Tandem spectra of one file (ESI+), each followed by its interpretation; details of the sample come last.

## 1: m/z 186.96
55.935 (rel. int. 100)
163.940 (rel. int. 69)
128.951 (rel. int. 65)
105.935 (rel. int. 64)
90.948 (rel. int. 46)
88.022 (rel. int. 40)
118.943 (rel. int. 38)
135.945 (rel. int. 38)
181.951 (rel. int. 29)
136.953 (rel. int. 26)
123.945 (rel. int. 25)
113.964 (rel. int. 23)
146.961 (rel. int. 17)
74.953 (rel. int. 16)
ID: Likely inorganic or metal-containing ion. (p = 0.80). Observed at 184 s.

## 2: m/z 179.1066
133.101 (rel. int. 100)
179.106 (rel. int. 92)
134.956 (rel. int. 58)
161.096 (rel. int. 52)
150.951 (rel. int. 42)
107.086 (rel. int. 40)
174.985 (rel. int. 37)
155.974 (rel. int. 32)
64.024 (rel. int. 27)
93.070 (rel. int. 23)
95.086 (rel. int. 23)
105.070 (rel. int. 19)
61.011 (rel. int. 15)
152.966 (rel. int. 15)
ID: Low-mass fragments fit 107.086 C8H11+, 105.070 C8H9+, 95.086 C7H11+, 93.070 C7H9+. Observed at 184 s.

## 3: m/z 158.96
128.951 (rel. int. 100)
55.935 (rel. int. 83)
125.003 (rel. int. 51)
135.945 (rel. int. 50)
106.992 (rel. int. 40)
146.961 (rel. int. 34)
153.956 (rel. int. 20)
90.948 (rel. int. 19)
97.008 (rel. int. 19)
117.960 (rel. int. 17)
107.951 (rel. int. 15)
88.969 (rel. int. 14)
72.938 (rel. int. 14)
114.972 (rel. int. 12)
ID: Likely inorganic or metal-containing ion. (p = 0.80). Observed at 183 s.

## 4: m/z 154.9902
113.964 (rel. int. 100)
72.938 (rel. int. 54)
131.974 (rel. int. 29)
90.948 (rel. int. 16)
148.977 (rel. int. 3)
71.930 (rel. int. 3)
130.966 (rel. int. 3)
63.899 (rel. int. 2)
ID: Likely inorganic or metal-containing ion. (p = 0.80). Observed at 177 s.

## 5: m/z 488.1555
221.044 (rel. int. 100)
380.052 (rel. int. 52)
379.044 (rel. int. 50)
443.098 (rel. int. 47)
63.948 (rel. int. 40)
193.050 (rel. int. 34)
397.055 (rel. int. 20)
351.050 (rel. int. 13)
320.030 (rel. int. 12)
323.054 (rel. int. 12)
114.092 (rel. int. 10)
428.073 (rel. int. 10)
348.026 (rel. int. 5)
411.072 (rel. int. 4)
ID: Low-mass fragments fit 114.092 C6H12NO+. Observed at 181 s.

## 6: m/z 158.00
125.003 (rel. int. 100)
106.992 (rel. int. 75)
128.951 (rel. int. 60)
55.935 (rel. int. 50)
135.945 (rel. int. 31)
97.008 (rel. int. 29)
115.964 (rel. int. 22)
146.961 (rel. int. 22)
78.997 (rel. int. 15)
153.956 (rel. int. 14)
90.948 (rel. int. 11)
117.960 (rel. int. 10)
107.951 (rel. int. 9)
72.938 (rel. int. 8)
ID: Likely inorganic or metal-containing ion. (p = 0.80). Observed at 179 s.

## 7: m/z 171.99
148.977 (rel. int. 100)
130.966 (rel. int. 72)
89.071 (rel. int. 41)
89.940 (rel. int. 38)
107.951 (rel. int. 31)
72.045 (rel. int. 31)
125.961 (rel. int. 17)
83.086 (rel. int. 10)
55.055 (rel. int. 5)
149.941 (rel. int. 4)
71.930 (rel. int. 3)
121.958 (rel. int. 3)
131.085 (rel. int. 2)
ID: Likely inorganic or metal-containing ion. (p = 0.80). Observed at 183 s.

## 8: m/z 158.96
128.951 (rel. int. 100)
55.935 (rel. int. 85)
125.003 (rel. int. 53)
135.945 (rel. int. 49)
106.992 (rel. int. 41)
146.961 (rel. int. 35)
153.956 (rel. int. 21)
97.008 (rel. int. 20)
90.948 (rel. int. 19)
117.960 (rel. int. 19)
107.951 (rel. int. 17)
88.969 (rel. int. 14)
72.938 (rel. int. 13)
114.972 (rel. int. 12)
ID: Likely inorganic or metal-containing ion. (p = 0.80). Observed at 179 s.

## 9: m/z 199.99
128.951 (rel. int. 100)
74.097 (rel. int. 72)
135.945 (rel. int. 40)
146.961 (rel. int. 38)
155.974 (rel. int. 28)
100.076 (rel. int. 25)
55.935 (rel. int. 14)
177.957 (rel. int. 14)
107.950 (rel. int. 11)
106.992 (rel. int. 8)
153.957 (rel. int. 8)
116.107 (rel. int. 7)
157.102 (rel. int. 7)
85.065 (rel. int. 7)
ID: Likely iron adduct ion: FeC4H13O3Cl+. (p = 0.94). Observed at 185 s.

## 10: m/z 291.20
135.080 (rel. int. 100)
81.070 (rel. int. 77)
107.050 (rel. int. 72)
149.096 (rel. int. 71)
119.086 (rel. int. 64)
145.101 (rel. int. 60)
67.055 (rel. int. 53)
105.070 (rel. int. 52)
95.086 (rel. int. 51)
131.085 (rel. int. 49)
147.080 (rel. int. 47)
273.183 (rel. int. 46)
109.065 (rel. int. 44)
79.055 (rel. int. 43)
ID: Low-mass fragments fit 81.070 C6H9+, 79.055 C6H7+, 67.055 C5H7+. Observed at 182 s.

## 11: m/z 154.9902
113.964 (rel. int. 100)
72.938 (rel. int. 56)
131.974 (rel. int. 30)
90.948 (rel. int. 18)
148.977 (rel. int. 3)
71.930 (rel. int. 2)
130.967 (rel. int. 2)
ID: Likely inorganic or metal-containing ion. (p = 0.80). Observed at 184 s.

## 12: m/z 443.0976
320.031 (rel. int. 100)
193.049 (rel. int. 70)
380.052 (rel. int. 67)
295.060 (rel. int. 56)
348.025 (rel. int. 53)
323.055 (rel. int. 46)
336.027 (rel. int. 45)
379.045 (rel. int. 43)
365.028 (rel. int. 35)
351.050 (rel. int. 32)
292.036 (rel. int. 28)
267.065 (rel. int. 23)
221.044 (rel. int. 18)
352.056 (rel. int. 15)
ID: No annotation. Observed at 176 s.

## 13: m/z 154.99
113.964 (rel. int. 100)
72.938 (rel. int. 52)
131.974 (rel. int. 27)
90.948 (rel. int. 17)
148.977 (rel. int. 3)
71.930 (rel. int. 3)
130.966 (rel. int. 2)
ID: Likely inorganic or metal-containing ion. (p = 0.80). Observed at 181 s.

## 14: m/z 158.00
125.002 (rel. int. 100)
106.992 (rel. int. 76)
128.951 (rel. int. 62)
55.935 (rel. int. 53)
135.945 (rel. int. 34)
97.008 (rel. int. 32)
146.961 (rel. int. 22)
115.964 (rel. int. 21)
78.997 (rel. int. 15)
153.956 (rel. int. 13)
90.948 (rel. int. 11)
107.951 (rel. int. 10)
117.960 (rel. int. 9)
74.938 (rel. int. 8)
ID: Likely inorganic or metal-containing ion. (p = 0.80). Observed at 182 s.

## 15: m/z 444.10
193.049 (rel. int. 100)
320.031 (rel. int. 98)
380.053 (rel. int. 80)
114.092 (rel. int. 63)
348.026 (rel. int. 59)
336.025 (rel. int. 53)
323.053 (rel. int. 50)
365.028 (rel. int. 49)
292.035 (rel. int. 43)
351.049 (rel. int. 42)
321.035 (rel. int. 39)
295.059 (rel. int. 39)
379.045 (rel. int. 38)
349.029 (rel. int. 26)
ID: Low-mass fragments fit 114.092 C6H12NO+. Observed at 178 s.

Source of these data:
Sample origin: Euphorbiaceae
Mass spectrometer: Q-Exactive Plus
Study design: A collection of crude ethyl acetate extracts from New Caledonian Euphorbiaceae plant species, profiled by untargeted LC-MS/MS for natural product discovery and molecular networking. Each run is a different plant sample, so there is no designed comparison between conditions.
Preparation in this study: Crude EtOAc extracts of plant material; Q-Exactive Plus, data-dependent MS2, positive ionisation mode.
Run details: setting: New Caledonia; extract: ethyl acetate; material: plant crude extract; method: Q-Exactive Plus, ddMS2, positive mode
Study: New Caledonian Euphorbiaceae part1
